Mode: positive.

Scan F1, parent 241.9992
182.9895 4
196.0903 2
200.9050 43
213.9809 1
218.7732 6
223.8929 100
Likely inorganic or metal-containing ion. Estimated probability 0.65. RT 9.9 min. CE 35.

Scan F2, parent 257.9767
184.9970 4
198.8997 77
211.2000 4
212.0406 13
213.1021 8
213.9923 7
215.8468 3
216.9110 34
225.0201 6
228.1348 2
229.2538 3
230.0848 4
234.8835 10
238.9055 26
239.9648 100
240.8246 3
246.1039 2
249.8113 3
Likely inorganic or metal-containing ion. Estimated probability 0.65. RT 9.9 min. CE 35.

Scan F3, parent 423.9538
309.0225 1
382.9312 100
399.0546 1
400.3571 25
Likely inorganic or metal-containing ion. A better scan would help confirm this. Estimated probability 0.78. RT 9.9 min. CE 35.

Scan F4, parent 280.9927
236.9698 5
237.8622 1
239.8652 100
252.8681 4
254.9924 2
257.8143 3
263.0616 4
Likely inorganic or metal-containing ion. Estimated probability 0.65. RT 9.9 min. CE 35.

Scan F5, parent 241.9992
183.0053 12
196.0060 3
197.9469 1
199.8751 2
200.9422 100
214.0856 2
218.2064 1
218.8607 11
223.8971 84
Likely inorganic or metal-containing ion. A better scan would help confirm this. Estimated probability 0.78. RT 9.9 min. CE 35.

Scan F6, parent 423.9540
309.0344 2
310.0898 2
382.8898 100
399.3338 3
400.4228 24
Likely inorganic or metal-containing ion. A better scan would help confirm this. Estimated probability 0.78. RT 9.9 min. CE 35.

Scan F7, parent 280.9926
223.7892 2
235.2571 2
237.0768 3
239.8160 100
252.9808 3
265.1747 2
Likely inorganic or metal-containing ion. Estimated probability 0.65. RT 9.9 min. CE 35.

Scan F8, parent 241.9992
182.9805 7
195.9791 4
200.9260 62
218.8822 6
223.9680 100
Likely inorganic or metal-containing ion. Estimated probability 0.65. RT 9.9 min. CE 35.

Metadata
Listed for the study as a whole: Petroselinum crispum, blank sample
MS platform: LTQ-FT (Thermo Fisher Scientific)
Sample metadata: tissue: shoot; organism: Petroselinum crispum; treatment: cultivation shelf grown, 34S labeled; cultivar: Paramount
Study: LC-MS analysis of parsley
